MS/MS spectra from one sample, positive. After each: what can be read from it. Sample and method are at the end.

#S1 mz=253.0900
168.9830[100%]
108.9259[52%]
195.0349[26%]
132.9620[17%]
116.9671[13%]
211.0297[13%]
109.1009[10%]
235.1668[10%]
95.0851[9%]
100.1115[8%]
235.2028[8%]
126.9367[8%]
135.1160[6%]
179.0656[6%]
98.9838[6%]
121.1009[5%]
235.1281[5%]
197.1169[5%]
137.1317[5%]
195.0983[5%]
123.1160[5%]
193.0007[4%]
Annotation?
By mass alone: 135.1160 C10H15+, 121.1009 C9H13+, 109.1009 C8H13+, 95.0851 C7H11+. No formula scored well. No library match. Elutes at 1167 s.

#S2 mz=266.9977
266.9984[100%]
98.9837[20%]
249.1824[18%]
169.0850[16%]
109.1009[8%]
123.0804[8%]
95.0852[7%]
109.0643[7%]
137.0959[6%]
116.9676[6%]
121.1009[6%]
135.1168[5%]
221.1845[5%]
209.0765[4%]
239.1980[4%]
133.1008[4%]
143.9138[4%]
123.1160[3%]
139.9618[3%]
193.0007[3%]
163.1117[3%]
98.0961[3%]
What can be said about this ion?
No formula scored well. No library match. Elutes at 1105 s.

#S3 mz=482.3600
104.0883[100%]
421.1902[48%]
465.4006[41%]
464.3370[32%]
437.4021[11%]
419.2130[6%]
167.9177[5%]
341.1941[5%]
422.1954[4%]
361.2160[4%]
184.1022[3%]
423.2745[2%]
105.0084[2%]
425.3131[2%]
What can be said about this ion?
Ion formula C24H53NO6P+; adduct and structure open. This scan alone may not settle the call. Some main peaks are unassigned, so the spectrum may be mixed. Elutes at 1111 s.

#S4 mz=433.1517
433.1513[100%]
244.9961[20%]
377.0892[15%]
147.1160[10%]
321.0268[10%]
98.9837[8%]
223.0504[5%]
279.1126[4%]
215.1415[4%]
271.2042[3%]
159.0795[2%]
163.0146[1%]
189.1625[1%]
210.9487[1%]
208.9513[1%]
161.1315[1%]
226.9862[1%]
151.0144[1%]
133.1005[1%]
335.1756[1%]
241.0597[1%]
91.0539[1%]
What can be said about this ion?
Mass differences fit C4H8 to 377.0892. By mass alone: 161.1315 C12H17+, 147.1160 C11H15+. No formula scored well. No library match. Elutes at 1046 s.

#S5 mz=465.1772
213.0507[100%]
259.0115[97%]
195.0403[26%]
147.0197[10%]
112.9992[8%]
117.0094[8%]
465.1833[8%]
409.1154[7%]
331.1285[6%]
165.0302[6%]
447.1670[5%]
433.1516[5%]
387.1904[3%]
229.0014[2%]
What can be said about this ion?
Candidate ion formulas, none certain: C20H35O8P2+, score 0.65. The first would be C20H34O8P2 as [M+H]+. Under C20H35O8P2+: assigned ions: 447.1670 C20H33O7P2+, 433.1516 C19H31O7P2+, 409.1154 C16H27O8P2+, 259.0115 C6H13O7P2+, 195.0403 C6H12O5P+, 165.0302 C5H10O4P+, 147.0197 C5H8O3P+, 112.9992 CH6O4P+. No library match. Elutes at 1036 s.

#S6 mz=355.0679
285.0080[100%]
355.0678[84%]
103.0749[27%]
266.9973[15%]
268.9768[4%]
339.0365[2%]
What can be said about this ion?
Reads as siloxane background ion. Confidence 0.95. Elutes at 1140 s.

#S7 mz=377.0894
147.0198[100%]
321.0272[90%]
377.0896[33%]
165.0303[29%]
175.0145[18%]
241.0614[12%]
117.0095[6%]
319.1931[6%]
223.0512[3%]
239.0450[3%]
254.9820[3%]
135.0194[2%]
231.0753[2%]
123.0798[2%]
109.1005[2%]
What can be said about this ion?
Reads as metal adduct ion. Confidence 0.66. Elutes at 1149 s.

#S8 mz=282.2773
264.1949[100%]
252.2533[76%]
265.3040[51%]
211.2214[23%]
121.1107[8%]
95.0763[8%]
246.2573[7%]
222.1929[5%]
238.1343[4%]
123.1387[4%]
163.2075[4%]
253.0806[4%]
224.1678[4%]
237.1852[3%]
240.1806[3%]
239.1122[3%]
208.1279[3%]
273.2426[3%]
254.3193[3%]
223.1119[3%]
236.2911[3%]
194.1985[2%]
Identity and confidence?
Ion formula probably C18H36NO+. Some main peaks are unassigned, so the spectrum may be mixed. Elutes at 1031 s.

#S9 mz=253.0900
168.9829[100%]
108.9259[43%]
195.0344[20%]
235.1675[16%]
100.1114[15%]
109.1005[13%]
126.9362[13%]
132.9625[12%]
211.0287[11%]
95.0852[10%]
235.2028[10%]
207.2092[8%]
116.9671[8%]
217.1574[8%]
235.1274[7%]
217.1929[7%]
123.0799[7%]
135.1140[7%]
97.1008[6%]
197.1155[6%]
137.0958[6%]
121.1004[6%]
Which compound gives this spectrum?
By mass alone: 137.0958 C9H13O+, 123.0799 C8H11O+, 121.1004 C9H13+, 109.1005 C8H13+, 97.1008 C7H13+, 95.0852 C7H11+. No formula scored well. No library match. Elutes at 1017 s.

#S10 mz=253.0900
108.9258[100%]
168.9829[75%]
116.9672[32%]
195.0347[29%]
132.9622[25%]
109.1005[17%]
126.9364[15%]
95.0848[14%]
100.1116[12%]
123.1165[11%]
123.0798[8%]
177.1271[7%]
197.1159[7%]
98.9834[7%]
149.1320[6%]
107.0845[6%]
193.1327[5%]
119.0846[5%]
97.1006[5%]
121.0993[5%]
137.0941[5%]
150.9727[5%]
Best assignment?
By mass alone: 149.1320 C11H17+, 123.1165 C9H15+, 123.0798 C8H11O+, 119.0846 C9H11+, 109.1005 C8H13+, 107.0845 C8H11+, 97.1006 C7H13+, 95.0848 C7H11+. No formula scored well. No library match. Elutes at 1227 s.

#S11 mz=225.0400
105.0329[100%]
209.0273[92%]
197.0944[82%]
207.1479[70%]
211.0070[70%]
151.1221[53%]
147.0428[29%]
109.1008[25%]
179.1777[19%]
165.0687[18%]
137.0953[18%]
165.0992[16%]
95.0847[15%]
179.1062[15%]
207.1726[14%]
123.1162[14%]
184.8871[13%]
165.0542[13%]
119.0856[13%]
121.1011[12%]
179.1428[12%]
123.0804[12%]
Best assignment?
No formula scored well. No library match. Elutes at 1098 s.

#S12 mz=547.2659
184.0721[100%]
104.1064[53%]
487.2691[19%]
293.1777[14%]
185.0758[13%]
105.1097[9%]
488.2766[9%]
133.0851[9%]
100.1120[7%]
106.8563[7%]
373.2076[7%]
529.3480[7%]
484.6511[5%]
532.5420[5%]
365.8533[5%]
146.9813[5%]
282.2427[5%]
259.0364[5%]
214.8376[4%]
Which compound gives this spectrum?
By mass alone: 133.0851 C6H13O3+, 104.1064 C5H14NO+, 100.1120 C6H14N+. No formula scored well. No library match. Elutes at 1060 s.

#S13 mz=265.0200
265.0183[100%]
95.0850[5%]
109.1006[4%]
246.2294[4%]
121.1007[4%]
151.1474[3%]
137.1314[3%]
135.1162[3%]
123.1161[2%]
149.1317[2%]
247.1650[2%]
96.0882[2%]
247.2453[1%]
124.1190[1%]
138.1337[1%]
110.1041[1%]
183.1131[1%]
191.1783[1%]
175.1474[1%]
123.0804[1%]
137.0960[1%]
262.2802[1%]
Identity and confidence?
No formula scored well. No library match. Elutes at 1108 s.

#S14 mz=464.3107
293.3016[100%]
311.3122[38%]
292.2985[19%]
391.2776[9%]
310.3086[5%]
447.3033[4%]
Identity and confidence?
Ion formula C23H47NO6P+; adduct and structure open. Some main peaks are unassigned, so the spectrum may be mixed. Elutes at 1174 s.

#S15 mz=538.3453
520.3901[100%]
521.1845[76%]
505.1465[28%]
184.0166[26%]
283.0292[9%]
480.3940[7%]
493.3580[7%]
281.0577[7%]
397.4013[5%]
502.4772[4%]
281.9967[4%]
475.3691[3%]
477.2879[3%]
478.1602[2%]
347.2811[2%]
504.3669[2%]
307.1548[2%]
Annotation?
Ion formula C26H53NO8P+; adduct and structure open. This scan alone may not settle the call. Some main peaks are unassigned, so the spectrum may be mixed. Elutes at 1040 s.

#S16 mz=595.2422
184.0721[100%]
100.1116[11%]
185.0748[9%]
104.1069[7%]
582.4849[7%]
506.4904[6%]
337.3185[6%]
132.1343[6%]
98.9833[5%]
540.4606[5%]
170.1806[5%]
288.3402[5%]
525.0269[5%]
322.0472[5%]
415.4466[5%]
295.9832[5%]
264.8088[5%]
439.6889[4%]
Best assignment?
By mass alone: 104.1069 C5H14NO+, 100.1116 C6H14N+. No formula scored well. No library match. Elutes at 1123 s.

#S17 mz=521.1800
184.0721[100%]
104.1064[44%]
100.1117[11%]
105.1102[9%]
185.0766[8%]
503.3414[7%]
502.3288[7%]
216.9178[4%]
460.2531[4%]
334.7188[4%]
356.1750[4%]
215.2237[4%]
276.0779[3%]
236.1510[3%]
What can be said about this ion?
By mass alone: 104.1064 C5H14NO+, 100.1117 C6H14N+. No formula scored well. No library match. Elutes at 1099 s.

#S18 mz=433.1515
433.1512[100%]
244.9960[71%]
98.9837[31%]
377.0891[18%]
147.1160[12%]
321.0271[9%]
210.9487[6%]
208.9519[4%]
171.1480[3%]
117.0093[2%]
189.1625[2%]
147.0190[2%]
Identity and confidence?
Mass differences fit C4H8 to 377.0891. By mass alone: 147.1160 C11H15+. No formula scored well. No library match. Elutes at 1127 s.

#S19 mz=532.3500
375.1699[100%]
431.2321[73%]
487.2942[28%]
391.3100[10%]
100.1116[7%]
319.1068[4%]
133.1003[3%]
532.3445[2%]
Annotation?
Mass differences fit C2H7N to 487.2942. By mass alone: 100.1116 C6H14N+. Candidate ion formulas, none certain: C33H46N3O3+, score 0.39. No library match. Elutes at 1026 s.

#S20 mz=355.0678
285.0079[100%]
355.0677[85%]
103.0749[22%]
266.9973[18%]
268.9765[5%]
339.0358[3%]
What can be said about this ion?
Reads as siloxane background ion. Confidence 0.95. Elutes at 1062 s.

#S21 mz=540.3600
184.0720[100%] C5H15NO4P+
104.1064[73%] C5H14NO+
540.3622[21%] precursor
522.3512[9%] C26H53NO7P+
258.1084[3%]
124.9991[3%]
Best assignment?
C26H55NO8P+; most likely C26H54NO8P as [M+H]+. No structure assigned. Class: Glycerophospholipids. Confidence 0.91. Elutes at 1042 s.

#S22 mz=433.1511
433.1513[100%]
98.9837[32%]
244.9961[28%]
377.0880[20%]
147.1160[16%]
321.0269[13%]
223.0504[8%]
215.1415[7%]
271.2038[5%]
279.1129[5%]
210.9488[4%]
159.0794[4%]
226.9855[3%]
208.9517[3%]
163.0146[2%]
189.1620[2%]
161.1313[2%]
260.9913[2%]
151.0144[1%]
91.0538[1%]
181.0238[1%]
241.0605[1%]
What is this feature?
By mass alone: 161.1313 C12H17+, 147.1160 C11H15+. Candidate ion formulas, none certain: C24H27NaO4P+, score 0.09. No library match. Elutes at 1199 s.

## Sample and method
Sample origin: Mus musculus
MS platform: LTQ Orbitrap Velos
Sample metadata: method: lipidomics LC-MS/MS positive mode, LTQ Orbitrap Velos; time: 1 days; material: lung
Data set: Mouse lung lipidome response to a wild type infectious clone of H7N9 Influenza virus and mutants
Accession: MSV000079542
